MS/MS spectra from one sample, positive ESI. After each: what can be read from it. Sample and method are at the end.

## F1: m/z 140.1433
mass=55.055 y=10 annotation=C4H7+ (C5H11N lost) / mass=57.935 y=1 / mass=58.066 y=100 annotation=C3H8N+ (C6H10 lost) / mass=59.069 y=2 / mass=74.097 y=33 annotation=C4H12N+ (C5H6 lost) / mass=75.100 y=1 / mass=81.045 y=2 / mass=83.086 y=5 annotation=C6H11+ (C3H7N lost) / mass=84.081 y=3 / mass=95.060 y=2 / mass=95.086 y=1 / mass=96.080 y=1 / mass=98.060 y=3 / mass=98.096 y=2 / mass=108.081 y=2 / mass=111.055 y=4 / mass=114.089 y=4 / mass=116.972 y=3 / mass=122.071 y=2 / mass=123.056 y=6 / mass=140.143 y=4 annotation=precursor
Result: Best ion formula, uncertain: C9H18N+. (p = 0.73). Eluted at 15 s.

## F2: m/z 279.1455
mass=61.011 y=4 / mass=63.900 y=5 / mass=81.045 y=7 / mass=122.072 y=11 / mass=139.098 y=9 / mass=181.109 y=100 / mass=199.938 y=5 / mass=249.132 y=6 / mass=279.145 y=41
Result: Ranked ion formulas (unconfirmed): C13H19N4O3+ 0.69. If right, neutral C13H18N4O3, [M+H]+. Under C13H19N4O3+: peaks explained: 181.109 C8H13N4O+, 139.098 C6H11N4+, 122.072 C6H8N3+, 81.045 C4H5N2+. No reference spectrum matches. Eluted at 29 s.

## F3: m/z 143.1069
mass=55.019 y=11 annotation=C3H3O+ (C5H12O lost) / mass=55.055 y=19 annotation=C4H7+ (C4H8O2 lost) / mass=55.935 y=12 / mass=57.070 y=10 annotation=C4H9+ (C4H6O2 lost) / mass=58.066 y=6 / mass=67.055 y=10 annotation=C5H7+ (C3H8O2 lost) / mass=69.070 y=33 annotation=C5H9+ (C3H6O2 lost) / mass=71.050 y=100 annotation=C4H7O+ (C4H8O lost) / mass=73.065 y=8 annotation=C4H9O+ (C4H6O lost) / mass=83.050 y=16 annotation=C5H7O+ (C3H8O lost) / mass=83.086 y=14 annotation=C6H11+ (C2H4O2 lost) / mass=84.960 y=56 / mass=85.065 y=61 annotation=C5H9O+ (C3H6O lost) / mass=88.076 y=35 / mass=88.921 y=8 / mass=97.101 y=15 annotation=C7H13+ (CH2O2 lost) / mass=98.060 y=9 / mass=99.045 y=7 annotation=C5H7O2+ (C3H8 lost) / mass=100.112 y=7 / mass=102.092 y=12 / mass=107.086 y=43 annotation=C8H11+ (2 H2O lost) / mass=120.024 y=15 / mass=125.096 y=32 annotation=C8H13O+ (H2O lost) / mass=126.091 y=8 / mass=128.951 y=13
Result: Ion C8H15O2+, likely [M+H]+ of C8H14O2; structure open. (p = 0.85). Eluted at 50 s.

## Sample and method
Sample origin: Pseudomonas psychrophila
Acquired on: Q Exactive
Preparation in this study: Bacterial SPE extracts; C18 reversed-phase UHPLC, Thermo Q Exactive, positive polarity LC-MS/MS.
Method: C18 RP, positive, Q Exactive
Treatment: 3 mM iron added
Dose: 3 mM
Study: Pseudomonas psychrophila strain JB418 W and M
